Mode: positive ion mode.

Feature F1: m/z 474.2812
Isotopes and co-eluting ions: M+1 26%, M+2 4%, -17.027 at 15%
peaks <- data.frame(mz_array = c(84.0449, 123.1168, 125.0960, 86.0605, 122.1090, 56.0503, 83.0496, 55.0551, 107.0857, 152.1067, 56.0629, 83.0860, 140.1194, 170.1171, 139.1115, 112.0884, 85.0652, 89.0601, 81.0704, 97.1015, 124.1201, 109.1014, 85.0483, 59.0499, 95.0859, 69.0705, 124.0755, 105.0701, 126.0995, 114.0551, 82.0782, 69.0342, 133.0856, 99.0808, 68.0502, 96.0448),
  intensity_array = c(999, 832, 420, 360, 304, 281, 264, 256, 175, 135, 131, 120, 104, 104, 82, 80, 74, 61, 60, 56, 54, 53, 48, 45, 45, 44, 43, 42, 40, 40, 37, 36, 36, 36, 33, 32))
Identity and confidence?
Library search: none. Tentative formulas, best first: C22H40N3O8+ (score 0.13, explains 81%). Fragments with one fitting formula: 125.0960 C8H13O+, 109.1014 C8H13+, 107.0857 C8H11+, 97.1015 C7H13+, 89.0601 C4H9O2+, 86.0605 C4H8NO+, 85.0652 C5H9O+, 84.0449 C4H6NO+, 83.0860 C6H11+, 83.0496 C5H7O+, 81.0704 C6H9+. Possible markers: 84.0449 (glutamate or glutamine fragment). tR 523 s. CE 30.

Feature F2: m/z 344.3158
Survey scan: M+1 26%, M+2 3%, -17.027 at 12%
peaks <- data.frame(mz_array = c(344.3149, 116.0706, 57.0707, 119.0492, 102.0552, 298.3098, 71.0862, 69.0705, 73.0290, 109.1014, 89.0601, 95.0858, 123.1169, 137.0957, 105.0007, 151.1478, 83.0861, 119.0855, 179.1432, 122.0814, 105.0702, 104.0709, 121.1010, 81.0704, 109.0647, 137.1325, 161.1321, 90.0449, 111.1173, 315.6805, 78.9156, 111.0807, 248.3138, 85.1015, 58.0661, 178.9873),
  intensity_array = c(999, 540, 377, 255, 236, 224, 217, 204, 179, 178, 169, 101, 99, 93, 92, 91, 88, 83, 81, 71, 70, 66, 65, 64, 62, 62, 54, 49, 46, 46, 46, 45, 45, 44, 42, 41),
  ann = c("C20H42NO3+ (precursor)", "C5H10NO2+", "C4H9+", NA, "C4H8NO2+", NA, "C5H11+", "C5H9+", "C3H5O2+", "C8H13+", NA, "C7H11+", NA, "C9H13O+", NA, "C11H19+", "C6H11+", "C9H11+", "C12H19O+", "C4H12NO3+", "C8H9+", "C4H10NO2+", "C9H13+", "C6H9+", "C7H9O+", "C10H17+", "C12H17+", NA, "C8H15+", NA, NA, "C7H11O+", NA, "C6H13+", "C3H8N+", NA))
What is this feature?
Ion formula probably C20H42NO3+. tR 528 s. CE 30.

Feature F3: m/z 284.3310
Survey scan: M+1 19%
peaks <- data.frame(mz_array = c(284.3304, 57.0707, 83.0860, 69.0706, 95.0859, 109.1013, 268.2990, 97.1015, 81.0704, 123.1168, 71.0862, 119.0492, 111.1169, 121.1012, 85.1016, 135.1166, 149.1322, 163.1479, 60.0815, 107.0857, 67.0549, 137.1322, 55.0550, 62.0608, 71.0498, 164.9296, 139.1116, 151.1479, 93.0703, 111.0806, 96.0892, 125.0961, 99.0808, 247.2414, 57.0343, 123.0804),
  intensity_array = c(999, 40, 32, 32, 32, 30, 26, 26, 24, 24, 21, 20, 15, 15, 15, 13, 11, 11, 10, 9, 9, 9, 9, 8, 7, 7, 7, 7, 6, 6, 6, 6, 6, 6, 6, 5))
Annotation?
Ion formula probably C19H42N+. tR 523 s. CE 30.

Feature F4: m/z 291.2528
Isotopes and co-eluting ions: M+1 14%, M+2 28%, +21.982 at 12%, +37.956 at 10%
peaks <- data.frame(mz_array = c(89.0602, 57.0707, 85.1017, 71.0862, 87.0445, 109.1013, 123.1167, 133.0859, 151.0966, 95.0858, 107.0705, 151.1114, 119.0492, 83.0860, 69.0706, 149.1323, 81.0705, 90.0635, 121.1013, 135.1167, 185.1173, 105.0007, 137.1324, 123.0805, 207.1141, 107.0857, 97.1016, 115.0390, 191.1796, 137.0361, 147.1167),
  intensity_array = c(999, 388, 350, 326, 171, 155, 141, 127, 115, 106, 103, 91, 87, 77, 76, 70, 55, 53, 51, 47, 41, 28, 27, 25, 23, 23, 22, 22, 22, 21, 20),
  ann = c(NA, "C4H9+", "C6H13+", "C5H11+", "C4H7O2+", "C8H13+", NA, NA, "C6H15O4+", "C7H11+", "C4H11O3+", "C10H15O+", NA, "C6H11+", "C5H9+", "C11H17+", "C6H9+", NA, "C9H13+", "C10H15+", NA, NA, NA, NA, NA, NA, NA, NA, NA, NA, NA))
Which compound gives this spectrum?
[M+H]+ of C16H34O4; a weak lead is 2-[2-(2-decoxyethoxy)ethoxy]ethanol, CCCCCCCCCCOCCOCCOCCO or something close to it. tR 527 s. CE 30.
Candidates for C16H34O4 [M+H]+, with the chance of each: 2-[2-(2-decoxyethoxy)ethoxy]ethanol, CCCCCCCCCCOCCOCCOCCO: 0.32; 2-[2-(2-decan-2-yloxyethoxy)ethoxy]ethanol, CCCCCCCCC(C)OCCOCCOCCO: 0.04; other: 0.64

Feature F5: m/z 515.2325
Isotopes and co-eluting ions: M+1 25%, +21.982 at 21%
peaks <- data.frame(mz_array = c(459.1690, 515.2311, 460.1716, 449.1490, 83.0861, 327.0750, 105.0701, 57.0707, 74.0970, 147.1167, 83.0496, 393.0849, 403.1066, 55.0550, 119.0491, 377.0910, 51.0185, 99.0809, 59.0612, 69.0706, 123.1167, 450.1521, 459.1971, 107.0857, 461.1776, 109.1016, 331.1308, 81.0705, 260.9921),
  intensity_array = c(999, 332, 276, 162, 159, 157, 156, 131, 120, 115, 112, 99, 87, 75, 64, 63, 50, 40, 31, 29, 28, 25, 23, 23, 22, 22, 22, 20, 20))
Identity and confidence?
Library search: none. No confident formula. Fragments with one fitting formula: 147.1167 C11H15+, 105.0701 C8H9+, 83.0861 C6H11+, 83.0496 C5H7O+, 74.0970 C4H12N+. tR 520 s. CE 30.

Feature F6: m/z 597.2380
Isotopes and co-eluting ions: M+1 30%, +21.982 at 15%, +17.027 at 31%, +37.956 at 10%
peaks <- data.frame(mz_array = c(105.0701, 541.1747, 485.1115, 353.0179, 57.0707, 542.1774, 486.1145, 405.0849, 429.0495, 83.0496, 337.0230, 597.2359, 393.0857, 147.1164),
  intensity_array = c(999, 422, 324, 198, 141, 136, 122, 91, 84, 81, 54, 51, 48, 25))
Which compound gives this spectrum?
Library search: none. No confident formula. Fragments with one fitting formula: 105.0701 C8H9+, 83.0496 C5H7O+. tR 528 s. CE 30.

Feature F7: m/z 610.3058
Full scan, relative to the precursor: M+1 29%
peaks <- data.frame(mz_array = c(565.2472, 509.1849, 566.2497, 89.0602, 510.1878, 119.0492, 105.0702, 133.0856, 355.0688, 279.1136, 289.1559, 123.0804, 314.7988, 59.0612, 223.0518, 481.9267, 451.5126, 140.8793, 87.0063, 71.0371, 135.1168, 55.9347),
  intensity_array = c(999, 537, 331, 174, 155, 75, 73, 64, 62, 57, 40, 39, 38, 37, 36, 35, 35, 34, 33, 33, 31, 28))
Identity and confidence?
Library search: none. No confident formula. Fragments with one fitting formula: 105.0702 C8H9+, 89.0602 C4H9O2+. Possible markers: 89.0602 (polyethylene glycol unit). tR 527 s. CE 30.

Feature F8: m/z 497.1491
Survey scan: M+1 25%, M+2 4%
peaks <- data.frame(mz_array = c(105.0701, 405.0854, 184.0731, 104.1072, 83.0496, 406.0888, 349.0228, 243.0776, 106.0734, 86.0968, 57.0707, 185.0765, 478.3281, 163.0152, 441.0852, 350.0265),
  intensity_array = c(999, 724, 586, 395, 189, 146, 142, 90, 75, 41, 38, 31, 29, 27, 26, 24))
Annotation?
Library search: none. No confident formula. Fragments with one fitting formula: 105.0701 C8H9+, 104.1072 C5H14NO+, 83.0496 C5H7O+. Possible markers: 104.1072 (choline). tR 526 s. CE 30.

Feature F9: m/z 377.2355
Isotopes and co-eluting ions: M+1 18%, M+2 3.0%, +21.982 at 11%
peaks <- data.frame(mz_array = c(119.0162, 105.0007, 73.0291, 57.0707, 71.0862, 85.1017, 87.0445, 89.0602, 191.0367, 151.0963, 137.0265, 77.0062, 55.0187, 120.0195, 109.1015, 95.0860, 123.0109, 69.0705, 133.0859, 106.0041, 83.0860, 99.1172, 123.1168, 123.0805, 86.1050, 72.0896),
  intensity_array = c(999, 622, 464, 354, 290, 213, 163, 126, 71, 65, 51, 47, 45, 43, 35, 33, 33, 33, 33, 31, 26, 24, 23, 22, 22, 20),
  ann = c("C4H7O2S+", "C3H5O2S+", "C3H5O2+", "C4H9+", "C5H11+", "C6H13+", "C4H7O2+", NA, "C7H11O4S+", "C6H15O4+", "C4H9O3S+", "C2H5OS+", "C3H3O+", NA, NA, NA, NA, NA, NA, NA, NA, NA, NA, NA, NA, NA))
Best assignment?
Ion C19H37O5S+, likely [M+H]+ of C19H36O5S; structure open. Likely class: Carboxylic acids and derivatives. tR 522 s. CE 30.

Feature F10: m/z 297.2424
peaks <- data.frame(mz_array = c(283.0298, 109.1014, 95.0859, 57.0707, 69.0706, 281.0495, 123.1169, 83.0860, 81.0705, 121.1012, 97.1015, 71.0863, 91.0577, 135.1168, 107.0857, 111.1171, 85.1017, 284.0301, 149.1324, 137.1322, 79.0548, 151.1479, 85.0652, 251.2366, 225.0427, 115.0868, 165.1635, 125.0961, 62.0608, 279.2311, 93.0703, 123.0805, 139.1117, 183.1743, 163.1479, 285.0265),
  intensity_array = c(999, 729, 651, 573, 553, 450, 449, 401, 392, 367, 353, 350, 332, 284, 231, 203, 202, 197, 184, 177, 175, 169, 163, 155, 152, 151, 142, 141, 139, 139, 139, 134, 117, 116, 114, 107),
  ann = c(NA, "C8H13+", "C7H11+", "C4H9+", "C5H9+", NA, NA, "C6H11+", "C6H9+", "C9H13+", "C7H13+", "C5H11+", NA, "C10H15+", "C8H11+", "C8H15+", "C6H13+", NA, "C11H17+", "C10H17+", "C6H7+", "C11H19+", "C5H9O+", "C17H31O+", NA, NA, "C12H21+", "C8H13O+", NA, NA, "C7H9+", "C8H11O+", "C9H15O+", "C12H23O+", "C12H19+", NA))
Identity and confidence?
The ion is C18H33O3+. The spectrum may be mixed. tR 521 s. CE 30.

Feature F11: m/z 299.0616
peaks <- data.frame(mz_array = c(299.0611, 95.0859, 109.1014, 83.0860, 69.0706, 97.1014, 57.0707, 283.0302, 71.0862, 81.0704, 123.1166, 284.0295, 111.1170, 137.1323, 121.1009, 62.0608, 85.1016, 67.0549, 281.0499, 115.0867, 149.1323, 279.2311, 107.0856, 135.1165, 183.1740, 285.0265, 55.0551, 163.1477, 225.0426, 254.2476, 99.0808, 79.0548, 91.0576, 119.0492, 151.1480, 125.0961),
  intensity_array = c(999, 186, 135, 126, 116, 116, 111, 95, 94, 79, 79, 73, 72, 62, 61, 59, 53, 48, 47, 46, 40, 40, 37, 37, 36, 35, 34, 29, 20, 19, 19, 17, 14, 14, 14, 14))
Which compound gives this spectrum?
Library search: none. No confident formula. Fragments with one fitting formula: 97.1014 C7H13+, 95.0859 C7H11+, 85.1016 C6H13+, 83.0860 C6H11+, 81.0704 C6H9+, 79.0548 C6H7+, 71.0862 C5H11+, 69.0706 C5H9+, 67.0549 C5H7+. The spectrum may be mixed. tR 525 s. CE 30.

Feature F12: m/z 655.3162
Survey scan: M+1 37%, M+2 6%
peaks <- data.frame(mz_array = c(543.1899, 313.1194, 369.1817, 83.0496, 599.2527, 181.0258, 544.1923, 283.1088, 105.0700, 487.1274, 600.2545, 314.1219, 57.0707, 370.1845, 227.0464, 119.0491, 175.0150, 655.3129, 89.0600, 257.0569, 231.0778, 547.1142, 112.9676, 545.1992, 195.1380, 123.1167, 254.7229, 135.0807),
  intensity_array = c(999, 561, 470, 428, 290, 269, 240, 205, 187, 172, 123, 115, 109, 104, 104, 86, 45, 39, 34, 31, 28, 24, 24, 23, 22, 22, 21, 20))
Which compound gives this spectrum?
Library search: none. No confident formula. Fragments with one fitting formula: 105.0700 C8H9+, 83.0496 C5H7O+. tR 529 s. CE 30.

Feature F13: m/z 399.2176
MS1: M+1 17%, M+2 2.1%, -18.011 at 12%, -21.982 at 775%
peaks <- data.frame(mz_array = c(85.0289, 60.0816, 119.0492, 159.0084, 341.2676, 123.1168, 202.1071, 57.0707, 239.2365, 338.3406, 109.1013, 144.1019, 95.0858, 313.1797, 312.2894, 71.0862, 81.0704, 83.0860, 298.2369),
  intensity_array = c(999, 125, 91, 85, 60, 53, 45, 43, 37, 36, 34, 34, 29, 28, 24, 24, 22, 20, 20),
  ann = c("C4H5O2+", NA, "C8H7O+", NA, NA, NA, NA, "C4H9+", NA, NA, NA, NA, NA, NA, NA, NA, NA, NA, NA))
Which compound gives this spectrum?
Ion C19H36NaO5S+, likely [M+Na]+ of C19H36O5S; structure open. Likely class: Carboxylic acids and derivatives. This ion alone may not settle the call. tR 527 s. CE 30.

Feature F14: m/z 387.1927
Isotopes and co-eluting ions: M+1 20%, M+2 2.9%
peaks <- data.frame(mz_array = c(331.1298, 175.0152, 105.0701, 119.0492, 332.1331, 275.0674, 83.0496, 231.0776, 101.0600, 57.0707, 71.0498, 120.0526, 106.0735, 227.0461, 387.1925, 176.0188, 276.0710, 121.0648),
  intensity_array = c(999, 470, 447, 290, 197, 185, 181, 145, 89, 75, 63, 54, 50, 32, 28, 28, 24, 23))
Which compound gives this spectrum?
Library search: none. No confident formula. Losses from the precursor: C4H8 to 331.1298. Fragments with one fitting formula: 105.0701 C8H9+, 101.0600 C5H9O2+, 83.0496 C5H7O+, 71.0498 C4H7O+. tR 522 s. CE 30.

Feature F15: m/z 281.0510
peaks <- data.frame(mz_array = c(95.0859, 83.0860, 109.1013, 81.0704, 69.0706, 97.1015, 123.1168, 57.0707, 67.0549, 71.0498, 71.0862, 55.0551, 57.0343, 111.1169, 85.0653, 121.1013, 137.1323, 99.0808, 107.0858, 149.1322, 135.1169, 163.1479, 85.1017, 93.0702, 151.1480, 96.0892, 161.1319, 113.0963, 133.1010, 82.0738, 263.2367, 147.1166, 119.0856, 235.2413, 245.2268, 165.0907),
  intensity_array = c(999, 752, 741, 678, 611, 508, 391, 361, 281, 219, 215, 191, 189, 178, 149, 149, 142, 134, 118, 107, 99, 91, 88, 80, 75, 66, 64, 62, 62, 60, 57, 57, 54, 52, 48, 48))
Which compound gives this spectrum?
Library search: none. No confident formula. Fragments with one fitting formula: 71.0862 C5H11+, 71.0498 C4H7O+, 69.0706 C5H9+, 67.0549 C5H7+. The spectrum may be mixed. tR 527 s. CE 30.

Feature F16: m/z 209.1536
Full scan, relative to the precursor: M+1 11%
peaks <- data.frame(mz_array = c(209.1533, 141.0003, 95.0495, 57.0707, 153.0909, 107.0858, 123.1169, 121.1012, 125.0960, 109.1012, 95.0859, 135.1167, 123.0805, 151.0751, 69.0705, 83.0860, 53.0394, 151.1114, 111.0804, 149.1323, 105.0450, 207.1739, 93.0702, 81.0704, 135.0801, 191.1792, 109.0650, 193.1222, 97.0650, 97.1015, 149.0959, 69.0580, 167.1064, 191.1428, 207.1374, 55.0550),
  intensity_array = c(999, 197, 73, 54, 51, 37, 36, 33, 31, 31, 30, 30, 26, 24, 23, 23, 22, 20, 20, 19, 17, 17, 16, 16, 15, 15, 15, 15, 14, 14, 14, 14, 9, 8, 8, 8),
  ann = c("C13H21O2+ (precursor)", NA, "C6H7O+", "C4H9+", "C9H13O2+", "C8H11+", NA, "C9H13+", "C8H13O+", "C8H13+", "C7H11+", "C10H15+", "C8H11O+", "C9H11O2+", "C5H9+", "C6H11+", "C4H5+", "C10H15O+", "C7H11O+", "C11H17+", NA, NA, "C7H9+", "C6H9+", "C9H11O+", NA, "C7H9O+", "C12H17O2+", "C6H9O+", "C7H13+", "C10H13O+", NA, "C10H15O2+", "C13H19O+", NA, "C4H7+"))
Which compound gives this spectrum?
Ion C13H21O2+, likely [M+H]+ of C13H20O2; structure open. tR 520 s. CE 30.

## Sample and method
Organism: Cricetulus griseus
Instrument: Thermo Q Exactive Orbitrap
Material: Golgi membrane from CHO cells
Extract: acidified chloroform/methanol (1:2)
Sample: Golgi membrane sample; chromatography: Reversed phase; ACQUITY BEH C8 column (2.1 × 100 mm, 1.7 µm)
Data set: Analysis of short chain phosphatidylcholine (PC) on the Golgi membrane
